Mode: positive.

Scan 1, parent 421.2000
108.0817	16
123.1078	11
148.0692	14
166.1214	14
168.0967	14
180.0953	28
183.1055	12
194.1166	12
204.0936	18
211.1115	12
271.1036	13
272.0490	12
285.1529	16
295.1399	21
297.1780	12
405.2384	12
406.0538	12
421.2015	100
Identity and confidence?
Ion formula probably C21H34NaO5S+. This ion alone may not settle the call. RT 6.1 min.

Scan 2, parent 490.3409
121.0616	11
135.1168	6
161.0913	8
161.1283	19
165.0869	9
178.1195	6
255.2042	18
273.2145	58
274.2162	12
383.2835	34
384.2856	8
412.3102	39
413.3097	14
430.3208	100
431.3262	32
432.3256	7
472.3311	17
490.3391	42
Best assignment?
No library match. No confident formula. Precursor loses H2O to 472.3311, C2H4O2 to 430.3208. Small ions: 135.1168 C10H15+. RT 6.2 min.

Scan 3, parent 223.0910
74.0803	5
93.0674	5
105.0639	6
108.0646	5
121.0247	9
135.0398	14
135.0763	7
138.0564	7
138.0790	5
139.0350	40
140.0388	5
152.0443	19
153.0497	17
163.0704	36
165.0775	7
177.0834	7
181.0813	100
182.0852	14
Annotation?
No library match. No confident formula. Precursor loses C2H2O to 181.0813, C2H4O2 to 163.0704. RT 6.2 min.

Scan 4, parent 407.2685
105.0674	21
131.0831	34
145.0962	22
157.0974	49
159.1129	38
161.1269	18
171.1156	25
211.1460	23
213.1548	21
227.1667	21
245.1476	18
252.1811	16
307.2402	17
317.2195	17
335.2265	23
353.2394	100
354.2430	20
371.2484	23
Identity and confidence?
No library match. No confident formula. Precursor loses 2 H2O to 371.2484. Small ions: 145.0962 C6H13N2O2+. RT 6.4 min.

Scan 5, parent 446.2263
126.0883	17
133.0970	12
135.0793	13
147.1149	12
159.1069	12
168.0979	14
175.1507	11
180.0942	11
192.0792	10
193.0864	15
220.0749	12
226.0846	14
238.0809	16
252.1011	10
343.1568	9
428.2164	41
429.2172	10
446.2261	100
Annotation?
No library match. No confident formula. Precursor loses H2O to 428.2164. RT 6.5 min.

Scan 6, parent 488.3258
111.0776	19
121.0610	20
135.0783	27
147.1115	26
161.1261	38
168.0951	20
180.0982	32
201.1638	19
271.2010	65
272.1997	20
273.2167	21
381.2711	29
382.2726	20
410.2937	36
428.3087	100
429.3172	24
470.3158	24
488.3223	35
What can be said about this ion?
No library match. No confident formula. Precursor loses H2O to 470.3158. Small ions: 147.1115 C6H15N2O2+. RT 6.5 min.

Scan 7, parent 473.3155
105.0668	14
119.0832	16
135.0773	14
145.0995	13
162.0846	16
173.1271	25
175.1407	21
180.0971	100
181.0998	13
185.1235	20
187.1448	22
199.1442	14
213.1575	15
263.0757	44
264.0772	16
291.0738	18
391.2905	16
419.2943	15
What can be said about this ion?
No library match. No confident formula. RT 6.5 min.

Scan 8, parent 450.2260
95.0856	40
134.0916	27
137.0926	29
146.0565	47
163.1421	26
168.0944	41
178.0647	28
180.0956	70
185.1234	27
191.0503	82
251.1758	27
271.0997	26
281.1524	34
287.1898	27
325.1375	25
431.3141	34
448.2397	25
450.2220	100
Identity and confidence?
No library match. No confident formula. Small ions: 95.0856 C7H11+. RT 6.5 min.

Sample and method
Organisms in the study include: Homo sapiens, Rattus norvegicus
Acquired on: maXis
Preparation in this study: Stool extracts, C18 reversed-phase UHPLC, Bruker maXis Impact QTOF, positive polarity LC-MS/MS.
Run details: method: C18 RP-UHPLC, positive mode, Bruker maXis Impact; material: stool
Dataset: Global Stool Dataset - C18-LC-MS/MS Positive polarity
